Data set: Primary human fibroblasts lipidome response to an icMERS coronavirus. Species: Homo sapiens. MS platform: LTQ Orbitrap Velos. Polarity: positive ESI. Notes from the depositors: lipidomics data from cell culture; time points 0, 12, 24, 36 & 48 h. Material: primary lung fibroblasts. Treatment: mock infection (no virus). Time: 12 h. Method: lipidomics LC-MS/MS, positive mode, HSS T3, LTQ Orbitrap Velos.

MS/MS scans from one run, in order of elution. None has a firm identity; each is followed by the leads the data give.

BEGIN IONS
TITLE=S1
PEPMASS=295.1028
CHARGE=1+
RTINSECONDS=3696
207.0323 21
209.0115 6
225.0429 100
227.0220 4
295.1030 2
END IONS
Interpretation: Likely siloxane background ion.

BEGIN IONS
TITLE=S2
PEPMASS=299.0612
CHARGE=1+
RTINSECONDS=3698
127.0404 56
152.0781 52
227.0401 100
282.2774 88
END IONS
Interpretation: Best ion formula, uncertain: C13H16ClN2O2S+.

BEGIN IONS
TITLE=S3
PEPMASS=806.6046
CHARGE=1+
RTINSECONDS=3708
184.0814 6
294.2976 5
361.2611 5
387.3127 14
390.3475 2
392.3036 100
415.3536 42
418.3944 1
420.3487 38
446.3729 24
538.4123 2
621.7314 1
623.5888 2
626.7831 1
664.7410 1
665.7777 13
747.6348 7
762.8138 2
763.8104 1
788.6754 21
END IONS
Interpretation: Tentatively the lipid PE 42:4 (C47H86NO8P, [M+H-H2O]+).

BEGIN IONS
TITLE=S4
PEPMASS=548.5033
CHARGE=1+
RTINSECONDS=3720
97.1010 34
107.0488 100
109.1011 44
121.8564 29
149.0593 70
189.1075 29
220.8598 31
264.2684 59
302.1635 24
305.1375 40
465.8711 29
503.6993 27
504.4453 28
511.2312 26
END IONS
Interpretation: Main product ions: 264.2684 C18H34N+, 149.0593 C9H9O2+, 109.1011 C8H13+, 107.0488 C7H7O+. Best ion formula, uncertain: C35H66NO3+.
Chance of each structure for C35H62O3 [M+NH4]+: Irganox 1076, CCCCCCCCCCCCCCCCCCOC(=O)CCc1cc(C(C)(C)C)c(O)c(C(C)(C)C)c1 (0.16) | hexacosyl 3-(4-hydroxyphenyl)propanoate, CCCCCCCCCCCCCCCCCCCCCCCCCCOC(=O)CCc1ccc(O)cc1 (0.06) | 3-(4-hydroxyphenyl)propyl hexacosanoate, CCCCCCCCCCCCCCCCCCCCCCCCCC(=O)OCCCc1ccc(O)cc1 (0.04) | other (0.74)

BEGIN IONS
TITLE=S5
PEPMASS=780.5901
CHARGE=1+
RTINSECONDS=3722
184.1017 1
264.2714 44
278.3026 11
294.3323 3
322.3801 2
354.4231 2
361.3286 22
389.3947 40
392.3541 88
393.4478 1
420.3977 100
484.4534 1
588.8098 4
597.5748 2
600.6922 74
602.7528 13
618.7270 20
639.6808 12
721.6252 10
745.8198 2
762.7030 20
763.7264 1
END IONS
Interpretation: Best ion formula, uncertain: C45H83NO7P+. A better scan would help confirm this. Some main peaks are unassigned, so the spectrum may be mixed.

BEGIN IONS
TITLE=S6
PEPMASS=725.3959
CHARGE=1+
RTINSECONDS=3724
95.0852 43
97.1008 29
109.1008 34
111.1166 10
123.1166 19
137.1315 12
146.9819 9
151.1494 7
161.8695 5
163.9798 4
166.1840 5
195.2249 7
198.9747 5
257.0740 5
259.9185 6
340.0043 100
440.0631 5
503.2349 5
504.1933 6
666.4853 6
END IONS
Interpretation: By mass alone: 109.1008 C8H13+, 97.1008 C7H13+, 95.0852 C7H11+.

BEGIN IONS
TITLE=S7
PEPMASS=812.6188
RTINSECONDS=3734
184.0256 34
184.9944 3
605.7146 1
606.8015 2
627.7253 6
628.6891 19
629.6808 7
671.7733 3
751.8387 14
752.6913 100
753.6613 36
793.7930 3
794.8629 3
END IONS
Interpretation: Ion formula C46H87NO8P+; adduct and structure open. A better scan would help confirm this. Some main peaks are unassigned, so the spectrum may be mixed.

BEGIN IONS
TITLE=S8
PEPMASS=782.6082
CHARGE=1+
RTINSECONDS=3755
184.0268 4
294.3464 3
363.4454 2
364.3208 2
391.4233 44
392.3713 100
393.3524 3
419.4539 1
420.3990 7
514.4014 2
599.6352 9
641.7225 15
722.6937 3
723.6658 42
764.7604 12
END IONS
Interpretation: Ion formula C45H85NO7P+; adduct and structure open. A better scan would help confirm this. Some main peaks are unassigned, so the spectrum may be mixed.

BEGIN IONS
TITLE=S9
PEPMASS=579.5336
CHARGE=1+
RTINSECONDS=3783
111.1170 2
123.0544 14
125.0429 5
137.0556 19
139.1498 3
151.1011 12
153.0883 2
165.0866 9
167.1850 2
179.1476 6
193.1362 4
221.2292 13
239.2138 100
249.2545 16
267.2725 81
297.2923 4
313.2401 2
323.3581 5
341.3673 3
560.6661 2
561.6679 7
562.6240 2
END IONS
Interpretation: Ion formula C37H71O4+; adduct and structure open. A better scan would help confirm this. Some main peaks are unassigned, so the spectrum may be mixed.

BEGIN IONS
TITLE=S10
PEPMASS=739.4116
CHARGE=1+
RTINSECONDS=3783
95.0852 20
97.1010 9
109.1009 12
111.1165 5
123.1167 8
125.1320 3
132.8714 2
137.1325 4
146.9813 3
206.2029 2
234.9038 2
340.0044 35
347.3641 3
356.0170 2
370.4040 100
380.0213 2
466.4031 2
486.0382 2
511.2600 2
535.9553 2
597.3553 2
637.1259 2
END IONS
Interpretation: Candidate ion formulas, none certain: C36H59N4O12+ 0.09. By mass alone: 109.1009 C8H13+, 97.1010 C7H13+, 95.0852 C7H11+.

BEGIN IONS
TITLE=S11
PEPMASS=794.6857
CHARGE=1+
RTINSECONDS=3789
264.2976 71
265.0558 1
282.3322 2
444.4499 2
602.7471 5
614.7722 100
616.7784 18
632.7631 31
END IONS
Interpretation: Ion formula C48H92NO7+; adduct and structure open. A better scan would help confirm this. Some main peaks are unassigned, so the spectrum may be mixed.

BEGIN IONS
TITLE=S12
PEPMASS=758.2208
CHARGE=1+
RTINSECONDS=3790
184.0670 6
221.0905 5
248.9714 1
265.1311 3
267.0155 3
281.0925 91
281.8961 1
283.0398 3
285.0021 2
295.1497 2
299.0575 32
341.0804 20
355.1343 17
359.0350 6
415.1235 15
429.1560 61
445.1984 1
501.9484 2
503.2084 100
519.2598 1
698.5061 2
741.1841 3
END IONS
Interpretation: Likely siloxane background ion. A better scan would help confirm this.

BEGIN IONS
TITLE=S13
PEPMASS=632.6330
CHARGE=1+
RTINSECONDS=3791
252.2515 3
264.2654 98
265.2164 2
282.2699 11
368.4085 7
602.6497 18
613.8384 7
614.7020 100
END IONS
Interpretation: Ion formula C42H82NO2+; adduct and structure open. A better scan would help confirm this. Some main peaks are unassigned, so the spectrum may be mixed.

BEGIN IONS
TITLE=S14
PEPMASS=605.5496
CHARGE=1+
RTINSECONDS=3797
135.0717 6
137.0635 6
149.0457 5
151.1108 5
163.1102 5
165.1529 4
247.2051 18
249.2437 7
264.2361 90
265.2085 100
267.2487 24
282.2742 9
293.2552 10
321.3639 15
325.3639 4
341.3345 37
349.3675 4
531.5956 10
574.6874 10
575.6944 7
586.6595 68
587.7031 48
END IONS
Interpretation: Peaks explained: 247.2051 C17H27O+, 151.1108 C10H15O+. Best ion formula, uncertain: C39H73O4+. Some main peaks are unassigned, so the spectrum may be mixed.

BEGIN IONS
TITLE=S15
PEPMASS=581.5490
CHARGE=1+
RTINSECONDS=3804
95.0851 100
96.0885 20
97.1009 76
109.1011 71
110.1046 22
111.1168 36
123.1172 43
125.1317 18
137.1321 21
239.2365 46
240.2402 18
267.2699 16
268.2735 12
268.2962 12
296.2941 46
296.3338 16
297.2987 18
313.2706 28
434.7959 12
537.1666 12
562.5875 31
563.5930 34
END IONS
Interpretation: Candidate ion formulas, none certain: C37H73O4+ 0.67. Top candidate: [M+H]+ of C37H72O4. Assuming C37H73O4+: fragment formulas: 239.2365 C16H31O+, 123.1172 C9H15+, 111.1168 C8H15+, 109.1011 C8H13+, 97.1009 C7H13+, 95.0851 C7H11+.

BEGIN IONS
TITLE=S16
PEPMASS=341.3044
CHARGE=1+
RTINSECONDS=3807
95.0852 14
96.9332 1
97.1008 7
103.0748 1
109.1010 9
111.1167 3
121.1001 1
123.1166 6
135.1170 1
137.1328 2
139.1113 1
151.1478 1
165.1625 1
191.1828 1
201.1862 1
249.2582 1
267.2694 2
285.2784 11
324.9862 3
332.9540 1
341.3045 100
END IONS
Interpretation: Fragment formulas: 285.2784 C18H37O2+, 123.1166 C9H15+, 111.1167 C8H15+, 109.1010 C8H13+, 97.1008 C7H13+, 95.0852 C7H11+. Probably MG 18:0, C21H42O4, as [M+H-H2O]+.

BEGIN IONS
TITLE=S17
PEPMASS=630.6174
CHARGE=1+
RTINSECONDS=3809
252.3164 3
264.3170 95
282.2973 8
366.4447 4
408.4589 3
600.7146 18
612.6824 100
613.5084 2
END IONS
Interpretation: Ion formula C42H80NO2+; adduct and structure open. A better scan would help confirm this. Some main peaks are unassigned, so the spectrum may be mixed.

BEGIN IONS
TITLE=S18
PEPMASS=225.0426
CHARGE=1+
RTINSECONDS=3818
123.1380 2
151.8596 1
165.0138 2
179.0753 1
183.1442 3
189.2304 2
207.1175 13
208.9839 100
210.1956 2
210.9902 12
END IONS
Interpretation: Likely siloxane background ion. A better scan would help confirm this.

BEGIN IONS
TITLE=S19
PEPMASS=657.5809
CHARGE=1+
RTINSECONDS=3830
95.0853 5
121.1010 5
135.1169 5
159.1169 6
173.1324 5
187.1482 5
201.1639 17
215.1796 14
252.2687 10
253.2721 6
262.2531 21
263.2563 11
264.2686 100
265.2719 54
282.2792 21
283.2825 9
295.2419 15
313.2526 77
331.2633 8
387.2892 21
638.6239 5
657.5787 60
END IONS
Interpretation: Ion formula C43H77O4+; adduct and structure open. A better scan would help confirm this. Some main peaks are unassigned, so the spectrum may be mixed.

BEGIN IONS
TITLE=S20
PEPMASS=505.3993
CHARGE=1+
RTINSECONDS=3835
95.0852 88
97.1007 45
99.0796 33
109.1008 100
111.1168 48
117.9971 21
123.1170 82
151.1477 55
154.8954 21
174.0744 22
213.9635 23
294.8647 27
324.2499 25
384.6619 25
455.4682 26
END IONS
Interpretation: By mass alone: 123.1170 C9H15+, 109.1008 C8H13+, 95.0852 C7H11+.

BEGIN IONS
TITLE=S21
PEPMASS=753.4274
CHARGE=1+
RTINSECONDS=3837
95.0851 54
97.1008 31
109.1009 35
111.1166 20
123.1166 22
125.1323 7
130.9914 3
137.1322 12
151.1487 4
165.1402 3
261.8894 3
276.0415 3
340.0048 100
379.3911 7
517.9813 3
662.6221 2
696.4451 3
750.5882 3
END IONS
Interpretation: By mass alone: 109.1009 C8H13+, 97.1008 C7H13+, 95.0851 C7H11+.

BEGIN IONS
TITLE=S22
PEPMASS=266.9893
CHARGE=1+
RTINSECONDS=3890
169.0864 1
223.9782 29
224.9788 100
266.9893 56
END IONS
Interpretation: Likely inorganic or metal-containing ion.
